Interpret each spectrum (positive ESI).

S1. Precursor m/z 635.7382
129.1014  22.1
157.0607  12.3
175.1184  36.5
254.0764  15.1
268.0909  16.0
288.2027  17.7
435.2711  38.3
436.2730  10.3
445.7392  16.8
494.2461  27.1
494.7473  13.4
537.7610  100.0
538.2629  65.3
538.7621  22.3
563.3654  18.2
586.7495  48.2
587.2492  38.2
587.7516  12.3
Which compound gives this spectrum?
Losses from the precursor: H3PO4 to 537.7610. Eluted at 3.2 min.

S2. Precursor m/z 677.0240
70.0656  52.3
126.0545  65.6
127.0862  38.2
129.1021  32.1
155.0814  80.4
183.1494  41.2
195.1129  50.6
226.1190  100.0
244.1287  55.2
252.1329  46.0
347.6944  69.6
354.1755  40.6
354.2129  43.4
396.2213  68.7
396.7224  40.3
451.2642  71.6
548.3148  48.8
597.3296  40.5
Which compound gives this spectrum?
Small ions: 70.0656 C4H8N+. Eluted at 3.1 min.

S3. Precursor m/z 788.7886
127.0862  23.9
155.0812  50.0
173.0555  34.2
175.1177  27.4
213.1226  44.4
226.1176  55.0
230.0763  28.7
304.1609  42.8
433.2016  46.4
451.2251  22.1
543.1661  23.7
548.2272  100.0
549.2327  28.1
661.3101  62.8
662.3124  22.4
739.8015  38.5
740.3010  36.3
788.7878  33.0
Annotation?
Not annotated. Eluted at 3.2 min.

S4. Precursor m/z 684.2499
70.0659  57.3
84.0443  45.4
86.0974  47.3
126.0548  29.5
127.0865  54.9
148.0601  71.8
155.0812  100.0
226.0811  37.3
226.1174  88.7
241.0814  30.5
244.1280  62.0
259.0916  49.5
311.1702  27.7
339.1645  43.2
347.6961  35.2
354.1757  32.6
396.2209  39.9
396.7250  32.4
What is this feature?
Small ions: 86.0974 C5H12N+, 70.0659 C4H8N+. Eluted at 3.1 min.

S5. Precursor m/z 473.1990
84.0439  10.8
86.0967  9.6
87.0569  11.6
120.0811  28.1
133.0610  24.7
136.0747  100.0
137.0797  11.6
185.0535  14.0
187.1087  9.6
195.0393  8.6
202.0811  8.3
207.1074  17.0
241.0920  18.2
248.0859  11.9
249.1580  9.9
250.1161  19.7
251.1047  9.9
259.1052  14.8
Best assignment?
Small ions: 87.0569 C3H7N2O+, 86.0967 C5H12N+. Eluted at 3.1 min.

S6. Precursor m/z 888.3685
136.0754  20.1 (C8H10NO+)
202.0819  59.1
248.0868  10.7
249.1591  10.6
277.1536  11.9
279.0967  8.3
320.1240  7.5
337.1492  8.2
365.1441  100.0
366.1473  19.6
411.1492  18.8
433.2063  7.4
450.2334  7.5
478.2275  41.2
479.2295  11.1
524.2322  9.8
641.2890  16.2
888.3674  25.3 (C39H54N9O15+ precursor)
Best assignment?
C39H54N9O15+; most likely C39H53N9O15 as [M+H]+. No structure assigned. (p = 0.83). Eluted at 3.1 min.
Chance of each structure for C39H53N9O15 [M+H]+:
- 0.15 CC(C)CC(NC(=O)C(Cc1ccc(O)cc1)NC(=O)C(CC(N)=O)NC(=O)C(N)CO)C(=O)NC(Cc1ccc(O)cc1)C(=O)NC(CC(=O)O)C(=O)NC(CC(N)=O)C(=O)O (in silico)
- 0.85 not listed

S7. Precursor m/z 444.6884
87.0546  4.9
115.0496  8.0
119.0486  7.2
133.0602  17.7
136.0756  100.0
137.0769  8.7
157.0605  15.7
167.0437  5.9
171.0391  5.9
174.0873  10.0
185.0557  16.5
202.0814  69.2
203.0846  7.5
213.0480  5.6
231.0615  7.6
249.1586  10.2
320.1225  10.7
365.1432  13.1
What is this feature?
Small ions: 171.0391 C6H7N2O4+, 115.0496 C4H7N2O2+. Eluted at 3.1 min.

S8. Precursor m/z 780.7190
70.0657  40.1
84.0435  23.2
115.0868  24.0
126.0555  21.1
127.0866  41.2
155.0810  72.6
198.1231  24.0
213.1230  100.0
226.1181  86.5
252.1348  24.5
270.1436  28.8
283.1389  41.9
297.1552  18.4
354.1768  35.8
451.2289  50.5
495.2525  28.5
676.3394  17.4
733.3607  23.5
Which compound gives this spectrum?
Small ions: 115.0868 C5H11N2O+, 70.0657 C4H8N+. Eluted at 3.2 min.

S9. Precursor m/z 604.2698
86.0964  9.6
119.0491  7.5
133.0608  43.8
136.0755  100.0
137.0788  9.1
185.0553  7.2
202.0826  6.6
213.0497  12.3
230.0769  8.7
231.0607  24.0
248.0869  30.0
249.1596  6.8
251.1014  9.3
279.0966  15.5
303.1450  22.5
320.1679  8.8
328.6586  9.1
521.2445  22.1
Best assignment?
Small ions: 86.0964 C5H12N+. Eluted at 3.1 min.

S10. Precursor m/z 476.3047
70.0659  11.6
89.0600  83.3 (C4H9O2+ from *CCOCCO)
133.0857  100.0 (C6H13O3+ from *CCOCCOCCO)
134.0896  11.6
155.0812  6.0
169.1346  6.8
177.1117  39.7 (C8H17O4+ from *CCOCCOCCOCCO)
181.1154  6.1
195.1127  16.2
229.1535  15.5
292.1621  6.5
294.1778  7.1
376.1848  7.2 (C13H30NO11+ (loss of C7H16))
389.2178  8.1
391.2332  11.5 (C19H35O8+ (loss of CH11NO3))
446.2464  17.0
459.2786  13.7 (C20H43O11+ (loss of NH3))
474.2414  22.6
Which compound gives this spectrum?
[M+NH4]+ of C20H42O11, probably decaethylene glycol, OCCOCCOCCOCCOCCOCCOCCOCCOCCOCCO. (p = 0.81). Eluted at 3.3 min.
Chance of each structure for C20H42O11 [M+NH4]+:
- 0.81 decaethylene glycol, OCCOCCOCCOCCOCCOCCOCCOCCOCCOCCO
- 0.19 not listed

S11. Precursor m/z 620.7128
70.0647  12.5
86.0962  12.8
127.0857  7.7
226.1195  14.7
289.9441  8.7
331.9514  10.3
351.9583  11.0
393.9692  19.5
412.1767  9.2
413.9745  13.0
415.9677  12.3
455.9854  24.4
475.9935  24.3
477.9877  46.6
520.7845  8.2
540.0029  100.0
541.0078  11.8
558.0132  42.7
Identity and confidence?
Small ions: 86.0962 C5H12N+, 70.0647 C4H8N+. Eluted at 3.2 min.

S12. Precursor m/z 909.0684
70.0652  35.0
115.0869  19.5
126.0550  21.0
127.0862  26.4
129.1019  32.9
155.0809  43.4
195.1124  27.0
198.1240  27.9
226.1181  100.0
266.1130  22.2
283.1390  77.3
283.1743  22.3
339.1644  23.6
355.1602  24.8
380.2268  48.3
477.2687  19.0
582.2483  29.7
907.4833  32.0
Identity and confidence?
Small ions: 115.0869 C5H11N2O+, 70.0652 C4H8N+. Eluted at 3.3 min.

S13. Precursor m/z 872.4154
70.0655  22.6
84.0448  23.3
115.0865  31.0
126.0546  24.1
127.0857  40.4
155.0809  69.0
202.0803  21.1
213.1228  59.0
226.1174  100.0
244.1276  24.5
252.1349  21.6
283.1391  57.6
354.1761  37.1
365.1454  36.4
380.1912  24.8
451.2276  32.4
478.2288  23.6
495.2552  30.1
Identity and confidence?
Small ions: 115.0865 C5H11N2O+, 70.0655 C4H8N+. Eluted at 3.2 min.

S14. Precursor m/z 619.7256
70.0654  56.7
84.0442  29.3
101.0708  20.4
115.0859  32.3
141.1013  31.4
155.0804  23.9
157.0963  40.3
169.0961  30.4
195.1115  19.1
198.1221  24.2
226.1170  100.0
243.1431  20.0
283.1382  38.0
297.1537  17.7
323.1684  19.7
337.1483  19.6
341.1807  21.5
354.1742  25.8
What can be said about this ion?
Small ions: 115.0859 C5H11N2O+, 101.0708 C4H9N2O+, 70.0654 C4H8N+. Eluted at 3.0 min.

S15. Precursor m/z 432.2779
70.0651  5.1
84.0826  5.9
89.0595  92.7 (C4H9O2+ from *CCOCCO)
90.0632  6.0
110.0703  19.2
120.0817  7.2
131.0699  4.8 (C6H11O3+)
133.0852  100.0 (C6H13O3+ from *CCOCCOCCO)
136.0761  5.4
167.1164  4.5
177.1122  32.5 (C8H17O4+ from *CCOCCOCCOCCO)
181.1152  7.2
195.1147  8.9
221.1354  4.5 (C17H17+)
292.1710  6.8
371.2243  4.4
389.2148  8.5
415.2515  15.6 (C18H39O10+ (loss of NH3))
What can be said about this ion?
[M+NH4]+ of C18H38O10, probably Nonaethylene glycol, OCCOCCOCCOCCOCCOCCOCCOCCOCCO. Likely class: Organooxygen compounds. (p = 0.85). Eluted at 3.2 min.
Chance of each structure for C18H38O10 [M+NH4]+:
- 0.85 Nonaethylene glycol, OCCOCCOCCOCCOCCOCCOCCOCCOCCO
- 0.15 not listed

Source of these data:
Sample origin: Homo sapiens
Mass spectrometer: maXis
Preparation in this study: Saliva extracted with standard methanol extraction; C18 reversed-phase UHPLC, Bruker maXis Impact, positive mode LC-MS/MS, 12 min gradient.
Sample: material: saliva; time: time point 6; extract: methanol
Study: SEED - Saliva Metabolomics
